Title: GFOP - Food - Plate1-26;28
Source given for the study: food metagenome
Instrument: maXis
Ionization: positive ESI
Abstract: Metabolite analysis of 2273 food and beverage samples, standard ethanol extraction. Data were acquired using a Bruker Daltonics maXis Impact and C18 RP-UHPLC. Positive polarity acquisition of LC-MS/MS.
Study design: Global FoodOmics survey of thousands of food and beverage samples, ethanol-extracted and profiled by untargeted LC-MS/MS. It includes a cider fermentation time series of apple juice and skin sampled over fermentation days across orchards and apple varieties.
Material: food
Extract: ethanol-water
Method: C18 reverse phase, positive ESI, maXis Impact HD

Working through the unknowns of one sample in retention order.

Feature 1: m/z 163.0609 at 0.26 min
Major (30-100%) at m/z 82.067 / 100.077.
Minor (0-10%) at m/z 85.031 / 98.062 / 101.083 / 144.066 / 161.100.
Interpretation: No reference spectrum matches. No confident formula. By mass alone: 100.077 C5H10NO+.

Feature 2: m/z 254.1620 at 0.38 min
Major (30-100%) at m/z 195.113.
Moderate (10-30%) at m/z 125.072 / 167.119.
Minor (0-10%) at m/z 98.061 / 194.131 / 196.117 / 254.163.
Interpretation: [M+H]+ of C11H19N5O2; a weak lead is Verpacamide A, NC(N)=NCCCC1NC(=O)C2CCCN2C1=O or something close to it. Likely class: Carboxylic acids and derivatives. Estimated probability 0.68.
Candidates for C11H19N5O2 [M+H]+, with the chance of each: Verpacamide A, NC(N)=NCCCC1NC(=O)C2CCCN2C1=O: 68%; other: 32%
Annotated peaks: 98.061 C5H8NO+; 125.072 C6H9N2O+; 167.119 C9H15N2O+; 254.163 C11H20N5O2+ (precursor)

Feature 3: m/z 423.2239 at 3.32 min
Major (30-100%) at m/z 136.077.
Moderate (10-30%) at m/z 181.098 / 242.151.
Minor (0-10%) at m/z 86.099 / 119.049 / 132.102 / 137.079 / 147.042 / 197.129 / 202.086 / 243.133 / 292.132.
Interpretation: [M+H]+ of C20H30N4O6; a weak lead is Tyr-Gln-Leu, CC(C)CC(NC(=O)C(CCC(N)=O)NC(=O)C(N)Cc1ccc(O)cc1)C(=O)O or something close to it. A better scan would help confirm this. Estimated probability 0.52.
Candidates for C20H30N4O6 [M+H]+, with the chance of each: Tyr-Gln-Leu, CC(C)CC(NC(=O)C(CCC(N)=O)NC(=O)C(N)Cc1ccc(O)cc1)C(=O)O: 28%; Tyr-Gln-Ile, CCC(C)C(NC(=O)C(CCC(N)=O)NC(=O)C(N)Cc1ccc(O)cc1)C(=O)O: 9%; other: 63%
Annotated peaks: 132.102 C6H14NO2+; 136.077 C8H10NO+; 147.042 C4H7N2O4+; 181.098 C9H13N2O2+; 197.129 C10H17N2O2+; 242.151 C11H20N3O3+; 243.133 C6H19N4O6+; 292.132 C14H18N3O4+

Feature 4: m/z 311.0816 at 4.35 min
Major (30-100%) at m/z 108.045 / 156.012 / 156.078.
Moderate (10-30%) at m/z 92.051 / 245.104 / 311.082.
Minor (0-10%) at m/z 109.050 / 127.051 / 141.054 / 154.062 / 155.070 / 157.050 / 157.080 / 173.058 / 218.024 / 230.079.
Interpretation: Likely Sulfadimethoxine, COc1cc(NS(=O)(=O)c2ccc(N)cc2)nc(OC)n1 (C12H14N4O4S, [M+H]+). Likely class: Benzene and substituted derivatives. Estimated probability 0.79.
Candidates for C12H14N4O4S [M+H]+, with the chance of each: Sulfadimethoxine, COc1cc(NS(=O)(=O)c2ccc(N)cc2)nc(OC)n1: 79%; sulphamoprine, COc1cc(OC)nc(NS(=O)(=O)c2ccc(N)cc2)n1: 9%; Sulfadoxine, COc1ncnc(NS(=O)(=O)c2ccc(N)cc2)c1OC: 5%; other: 7%
Annotated peaks: 92.051 C6H6N+ (piece *c1ccc(N)cc1); 108.045 C6H6NO+; 154.062 C6H8N3O2+ (piece *Nc1cc(OC)nc(OC)n1); 156.012 C6H6NO2S+ (piece *S(=O)(=O)c1ccc(N)cc1); 156.078 C6H10N3O2+ (piece *Nc1cc(OC)nc(OC)n1); 157.050 C7H9O4+; 173.058 C6H9N2O4+; 218.024 C6H8N3O4S+ (piece *S(=O)(=O)Nc1cc(OC)nc(OC)n1); 245.104 C12H13N4O2+; 311.082 C12H15N4O4S+ (precursor)

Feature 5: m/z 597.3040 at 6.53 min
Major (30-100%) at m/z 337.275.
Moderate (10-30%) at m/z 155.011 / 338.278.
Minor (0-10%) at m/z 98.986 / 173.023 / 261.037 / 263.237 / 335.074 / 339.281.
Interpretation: Tentatively the lipid LPI 18:2 (C27H49O12P, [M+H]+). Estimated probability 0.67.
Annotated peaks: 98.986 H4O4P+; 155.011 C3H8O5P+; 263.237 C18H31O+; 335.074 C9H20O11P+; 337.275 C21H37O3+

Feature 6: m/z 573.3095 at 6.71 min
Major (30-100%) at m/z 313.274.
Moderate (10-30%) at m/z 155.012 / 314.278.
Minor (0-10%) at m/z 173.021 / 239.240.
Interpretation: Probably LPI 16:0, C25H49O12P, as [M+H]+. Estimated probability 0.90.
Annotated peaks: 155.012 C3H8O5P+; 313.274 C19H37O3+

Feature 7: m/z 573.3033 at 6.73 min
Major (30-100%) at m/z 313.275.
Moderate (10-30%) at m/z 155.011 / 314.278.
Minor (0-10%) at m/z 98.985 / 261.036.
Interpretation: Probably LPI 16:0, C25H49O12P, as [M+H]+. Estimated probability 0.90.
Annotated peaks: 155.011 C3H8O5P+; 313.275 C19H37O3+

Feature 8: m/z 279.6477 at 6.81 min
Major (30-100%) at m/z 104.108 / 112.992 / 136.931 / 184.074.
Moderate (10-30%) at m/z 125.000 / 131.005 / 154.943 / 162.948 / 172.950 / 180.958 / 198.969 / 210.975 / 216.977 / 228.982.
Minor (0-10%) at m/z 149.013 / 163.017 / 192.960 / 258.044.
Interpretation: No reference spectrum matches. No confident formula.

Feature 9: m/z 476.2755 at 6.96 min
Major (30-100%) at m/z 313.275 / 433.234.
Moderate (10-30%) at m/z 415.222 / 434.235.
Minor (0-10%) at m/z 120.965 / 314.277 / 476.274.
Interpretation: Tentatively the lipid LPE 16:0 (C21H44NO7P, [M+Na]+). Estimated probability 0.61.
Annotated peaks: 313.275 C19H37O3+; 433.234 C19H39NaO7P+; 476.274 C21H44NNaO7P+ (precursor)

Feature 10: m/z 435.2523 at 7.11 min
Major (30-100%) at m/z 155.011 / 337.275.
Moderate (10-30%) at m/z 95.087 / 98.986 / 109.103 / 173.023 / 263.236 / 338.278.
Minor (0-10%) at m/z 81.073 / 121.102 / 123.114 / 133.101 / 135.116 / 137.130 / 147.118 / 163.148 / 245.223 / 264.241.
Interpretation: Tentatively the lipid LPA 18:2 (C21H39O7P, [M+H]+). Estimated probability 0.58.
Annotated peaks: 95.087 C7H11+; 98.986 H4O4P+; 109.103 C8H13+; 121.102 C9H13+; 147.118 C11H15+; 155.011 C3H8O5P+; 163.148 C12H19+; 173.023 C3H10O6P+; 337.275 C21H37O3+

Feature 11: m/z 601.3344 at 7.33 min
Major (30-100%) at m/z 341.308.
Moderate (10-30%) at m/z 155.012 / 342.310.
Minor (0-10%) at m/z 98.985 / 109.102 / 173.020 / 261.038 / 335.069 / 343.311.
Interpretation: Probably LPI 18:0, C27H53O12P, as [M+H]+. Estimated probability 0.78.
Annotated peaks: 109.102 C8H13+; 155.012 C3H8O5P+; 261.038 C6H14O9P+; 341.308 C21H41O3+

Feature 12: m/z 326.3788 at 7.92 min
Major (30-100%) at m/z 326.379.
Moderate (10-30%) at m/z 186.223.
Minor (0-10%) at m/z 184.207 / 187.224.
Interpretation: Likely Didecyl-dimethylammonium, CCCCCCCCCC[N+](C)(C)CCCCCCCCCC or a close isomer (C22H48N, [M]+). Likely class: Organonitrogen compounds. Estimated probability 0.85.
Candidates for C22H48N [M]+, with the chance of each: Didecyl-dimethylammonium, CCCCCCCCCC[N+](C)(C)CCCCCCCCCC: 85%; other: 15%
Annotated peaks: 184.207 C12H26N+; 186.223 C12H28N+; 326.379 C22H48N+ (precursor)

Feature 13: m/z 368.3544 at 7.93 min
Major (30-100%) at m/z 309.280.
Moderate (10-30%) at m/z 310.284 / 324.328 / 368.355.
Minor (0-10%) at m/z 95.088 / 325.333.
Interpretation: Likely formula C23H46NO2 ([M]+, ion C23H46NO2+). Estimated probability 0.82.
Annotated peaks: 309.280 C20H37O2+; 324.328 C21H42NO+; 368.355 C23H46NO2+ (precursor)

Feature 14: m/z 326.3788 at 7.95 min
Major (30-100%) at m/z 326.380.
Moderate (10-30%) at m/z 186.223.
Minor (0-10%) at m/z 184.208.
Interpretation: [M]+ of C22H48N; a weak lead is Didecyl-dimethylammonium, CCCCCCCCCC[N+](C)(C)CCCCCCCCCC or something close to it. Likely class: Organonitrogen compounds. A better scan would help confirm this. Estimated probability 0.52.
Candidates for C22H48N [M]+, with the chance of each: Didecyl-dimethylammonium, CCCCCCCCCC[N+](C)(C)CCCCCCCCCC: 52%; other: 48%
Annotated peaks: 184.208 C12H26N+; 186.223 C12H28N+; 326.380 C22H48N+ (precursor)

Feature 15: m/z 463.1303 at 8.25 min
Major (30-100%) at m/z 223.063 / 225.044 / 299.063.
Moderate (10-30%) at m/z 207.033 / 224.064 / 226.041 / 281.050 / 282.051 / 285.010 / 297.082 / 300.064 / 301.064.
Minor (0-10%) at m/z 149.040 / 167.054 / 283.031 / 339.292 / 355.074 / 357.068.
Interpretation: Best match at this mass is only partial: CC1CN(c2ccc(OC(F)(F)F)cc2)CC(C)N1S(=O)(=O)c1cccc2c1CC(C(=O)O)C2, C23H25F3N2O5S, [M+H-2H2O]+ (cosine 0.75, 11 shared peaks). No confident formula.

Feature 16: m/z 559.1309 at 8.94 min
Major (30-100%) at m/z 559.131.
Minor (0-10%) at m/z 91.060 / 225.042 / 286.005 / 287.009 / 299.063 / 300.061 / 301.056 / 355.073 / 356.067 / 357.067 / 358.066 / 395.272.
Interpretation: Reads as siloxane background ion. A better scan would help confirm this. Estimated probability 0.93.

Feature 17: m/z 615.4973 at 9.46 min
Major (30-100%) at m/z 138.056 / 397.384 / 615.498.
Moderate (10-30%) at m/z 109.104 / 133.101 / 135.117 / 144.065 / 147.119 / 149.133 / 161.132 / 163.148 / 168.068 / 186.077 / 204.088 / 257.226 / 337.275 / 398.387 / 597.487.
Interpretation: Best ion formula, uncertain: C39H67O5+. A better scan would help confirm this.

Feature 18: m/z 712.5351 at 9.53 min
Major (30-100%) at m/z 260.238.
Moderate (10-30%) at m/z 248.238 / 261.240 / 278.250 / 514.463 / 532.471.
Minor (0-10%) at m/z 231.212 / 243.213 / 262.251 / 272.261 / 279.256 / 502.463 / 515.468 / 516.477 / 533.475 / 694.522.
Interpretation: Tentatively the lipid HexCer 34:3;O3 (C40H73NO9, [M+H]+). Estimated probability 0.60.
Annotated peaks: 231.212 C17H27+; 243.213 C18H27+; 248.238 C17H30N+; 260.238 C18H30N+; 272.261 C16H34NO2+; 278.250 C18H32NO+

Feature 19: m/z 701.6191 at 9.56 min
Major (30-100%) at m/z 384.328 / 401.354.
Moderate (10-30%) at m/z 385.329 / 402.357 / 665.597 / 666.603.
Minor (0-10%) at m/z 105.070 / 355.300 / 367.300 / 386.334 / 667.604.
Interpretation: Best ion formula, uncertain: C44H81N2O4+. Likely class: Fatty Acyls. Estimated probability 0.67.
Candidates for C44H80N2O4 [M+H]+, with the chance of each: CCCCCCC(O)CCCCCCCCCCC(=O)NCc1cccc(CNC(=O)CCCCCCCCCCC(O)CCCCCC)c1: 28%; CCCCCCC(O)CCCCCCCCCCC(=O)NCc1ccc(CNC(=O)CCCCCCCCCCC(O)CCCCCC)cc1: 17%; CCCCCCCC(O)CCCCCCCCCC(=O)NCc1cccc(CNC(=O)CCCCCCCCCC(O)CCCCCCC)c1: 3%; other: 52%
Annotated peaks: 384.328 C26H42NO+; 401.354 C26H45N2O+

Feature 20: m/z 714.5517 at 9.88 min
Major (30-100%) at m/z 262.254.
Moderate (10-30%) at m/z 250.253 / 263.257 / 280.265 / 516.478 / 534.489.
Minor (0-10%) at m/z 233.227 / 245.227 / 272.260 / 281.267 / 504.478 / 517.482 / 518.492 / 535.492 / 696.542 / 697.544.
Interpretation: Tentatively the lipid HexCer 34:2;O3 (C40H75NO9, [M+H]+). Estimated probability 0.53.
Annotated peaks: 233.227 C17H29+; 250.253 C17H32N+; 262.254 C18H32N+; 272.260 C16H34NO2+; 280.265 C18H34NO+; 504.478 C33H62NO2+; 534.489 C34H64NO3+; 696.542 C40H74NO8+

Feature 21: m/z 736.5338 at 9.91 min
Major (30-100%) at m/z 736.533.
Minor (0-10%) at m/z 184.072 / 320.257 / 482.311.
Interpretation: Best ion formula, uncertain: C42H75NO7P+. A better scan would help confirm this.

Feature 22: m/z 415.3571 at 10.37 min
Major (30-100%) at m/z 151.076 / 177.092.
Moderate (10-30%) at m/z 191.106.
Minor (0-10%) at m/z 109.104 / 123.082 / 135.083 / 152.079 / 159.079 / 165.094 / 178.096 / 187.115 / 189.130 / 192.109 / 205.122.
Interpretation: Best ion formula, uncertain: C28H47O2+. A better scan would help confirm this. Estimated probability 0.87.
Candidates for C28H46O2 [M+H]+, with the chance of each: CC(C)=CCCC(C)CCCC(C)CCCC1(C)CCc2cc(O)c(C)c(C)c2O1: 12%; CC(C)=CCCC(C)CCCC(C)CCCC1(C)CCc2c(C)c(O)cc(C)c2O1: 6%; other: 82%
Annotated peaks: 135.083 C9H11O+; 151.076 C9H11O2+; 177.092 C11H13O2+

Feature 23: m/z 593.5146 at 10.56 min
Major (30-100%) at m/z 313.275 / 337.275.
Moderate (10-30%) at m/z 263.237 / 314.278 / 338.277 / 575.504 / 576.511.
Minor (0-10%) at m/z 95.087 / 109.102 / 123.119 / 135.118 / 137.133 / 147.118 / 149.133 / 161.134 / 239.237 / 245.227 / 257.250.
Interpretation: Best ion formula, uncertain: C37H69O5+.
Annotated peaks: 95.087 C7H11+; 109.102 C8H13+; 123.119 C9H15+; 135.118 C10H15+; 137.133 C10H17+; 147.118 C11H15+; 149.133 C11H17+; 161.134 C12H17+; 239.237 C16H31O+; 245.227 C18H29+; 257.250 C16H33O2+; 263.237 C18H31O+; 313.275 C19H37O3+; 337.275 C21H37O3+; 575.504 C37H67O4+

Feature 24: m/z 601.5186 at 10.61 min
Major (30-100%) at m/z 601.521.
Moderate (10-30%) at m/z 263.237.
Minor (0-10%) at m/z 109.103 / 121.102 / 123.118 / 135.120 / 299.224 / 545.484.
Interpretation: Likely formula C39H70O5 ([M+H-H2O]+, ion C39H69O4+). A better scan would help confirm this. Estimated probability 0.81.
Annotated peaks: 109.103 C8H13+; 121.102 C9H13+; 123.118 C9H15+; 263.237 C18H31O+; 299.224 C17H31O4+; 601.521 C39H69O4+ (precursor)

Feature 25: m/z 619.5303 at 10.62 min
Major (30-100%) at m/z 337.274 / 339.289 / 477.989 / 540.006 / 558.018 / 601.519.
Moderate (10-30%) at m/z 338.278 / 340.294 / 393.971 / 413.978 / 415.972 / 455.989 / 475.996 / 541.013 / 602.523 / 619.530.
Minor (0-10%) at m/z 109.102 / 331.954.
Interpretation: Best ion formula, uncertain: C39H71O5+. Some main peaks are unassigned, so the spectrum may be mixed.
